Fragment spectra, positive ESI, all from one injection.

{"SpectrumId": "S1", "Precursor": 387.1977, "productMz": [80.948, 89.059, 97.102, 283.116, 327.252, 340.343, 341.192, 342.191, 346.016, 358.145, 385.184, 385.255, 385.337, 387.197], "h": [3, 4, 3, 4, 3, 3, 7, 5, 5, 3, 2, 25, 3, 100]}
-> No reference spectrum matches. No formula scored well. Precursor loses CH2O2 to 341.192. By mass alone: 97.102 C7H13+. tR 10.1 min.

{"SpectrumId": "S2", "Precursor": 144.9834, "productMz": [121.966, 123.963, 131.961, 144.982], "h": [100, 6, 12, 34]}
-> Reads as inorganic or metal-containing ion. (p = 0.80). tR 10.2 min.

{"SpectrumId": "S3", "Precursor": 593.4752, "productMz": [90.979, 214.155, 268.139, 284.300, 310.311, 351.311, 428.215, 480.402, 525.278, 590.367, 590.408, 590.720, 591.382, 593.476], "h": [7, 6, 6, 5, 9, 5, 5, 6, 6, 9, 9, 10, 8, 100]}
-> Ion formula probably C36H65O6+. A better scan would help confirm this. tR 10.2 min.

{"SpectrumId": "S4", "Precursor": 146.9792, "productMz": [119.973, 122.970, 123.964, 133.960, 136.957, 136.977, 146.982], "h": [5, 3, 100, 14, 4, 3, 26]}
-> Reads as inorganic or metal-containing ion. (p = 0.80). tR 10.3 min.

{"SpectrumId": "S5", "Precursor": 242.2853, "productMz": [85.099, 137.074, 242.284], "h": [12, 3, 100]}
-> The ion is C16H36N+. A better scan would help confirm this. tR 10.3 min.

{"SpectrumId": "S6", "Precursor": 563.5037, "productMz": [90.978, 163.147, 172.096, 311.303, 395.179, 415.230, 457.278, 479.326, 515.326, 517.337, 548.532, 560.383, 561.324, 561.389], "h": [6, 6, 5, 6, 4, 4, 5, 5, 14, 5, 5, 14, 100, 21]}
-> The ion is C36H67O4+. A better scan would help confirm this. Some main peaks are unassigned, so the spectrum may be mixed. tR 10.3 min.

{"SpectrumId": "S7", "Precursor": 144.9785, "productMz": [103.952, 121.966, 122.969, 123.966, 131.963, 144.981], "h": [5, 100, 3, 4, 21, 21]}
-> Reads as inorganic or metal-containing ion. (p = 0.80). tR 10.4 min.

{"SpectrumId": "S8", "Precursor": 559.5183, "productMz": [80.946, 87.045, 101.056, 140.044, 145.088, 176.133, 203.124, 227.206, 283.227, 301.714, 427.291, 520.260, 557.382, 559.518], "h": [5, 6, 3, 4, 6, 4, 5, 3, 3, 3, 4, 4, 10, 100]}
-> Ion formula probably C34H68N2NaO2+. This ion alone may not settle the call. tR 10.4 min.

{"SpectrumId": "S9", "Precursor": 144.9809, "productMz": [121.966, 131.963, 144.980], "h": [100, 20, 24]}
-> Reads as inorganic or metal-containing ion. (p = 0.80). tR 10.4 min.

{"SpectrumId": "S10", "Precursor": 537.5355, "productMz": [281.295, 282.279, 283.282, 299.304, 300.307, 537.536], "h": [17, 100, 15, 19, 6, 56], "annotation": ["C18H37N2+", "C18H36NO+", "", "", "", "precursor"]}
-> [M+H]+ of C34H68N2O2; a weak lead is N-[2-(hexadecanoylamino)ethyl]hexadecanamide, CCCCCCCCCCCCCCCC(=O)NCCNC(=O)CCCCCCCCCCCCCCC or something close to it. Class: Fatty Acyls. A better scan would help confirm this. (p = 0.63). tR 10.4 min.
Ranked candidates for C34H68N2O2 [M+H]+: 0.63 N-[2-(hexadecanoylamino)ethyl]hexadecanamide, CCCCCCCCCCCCCCCC(=O)NCCNC(=O)CCCCCCCCCCCCCCC | 0.37 none of these

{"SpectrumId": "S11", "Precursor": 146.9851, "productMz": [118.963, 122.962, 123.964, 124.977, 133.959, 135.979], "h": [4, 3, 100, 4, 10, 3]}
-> Reads as inorganic or metal-containing ion. (p = 0.80). tR 10.5 min.

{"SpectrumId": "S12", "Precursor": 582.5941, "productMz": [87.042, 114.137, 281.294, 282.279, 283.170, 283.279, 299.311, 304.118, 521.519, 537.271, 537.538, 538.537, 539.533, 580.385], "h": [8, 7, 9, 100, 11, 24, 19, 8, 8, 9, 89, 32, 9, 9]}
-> Ion formula probably C36H76N3O2+. A better scan would help confirm this. tR 10.5 min.

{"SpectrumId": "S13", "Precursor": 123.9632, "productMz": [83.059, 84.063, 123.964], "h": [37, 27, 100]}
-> Reads as inorganic or metal-containing ion. A better scan would help confirm this. (p = 0.78). tR 10.5 min.

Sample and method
Organism or sample type: Homo sapiens
Acquired on: maXis impact HD
Sample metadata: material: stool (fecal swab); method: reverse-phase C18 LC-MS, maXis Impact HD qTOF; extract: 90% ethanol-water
Title: American Gut Phase 1 - Metabolomics
Repository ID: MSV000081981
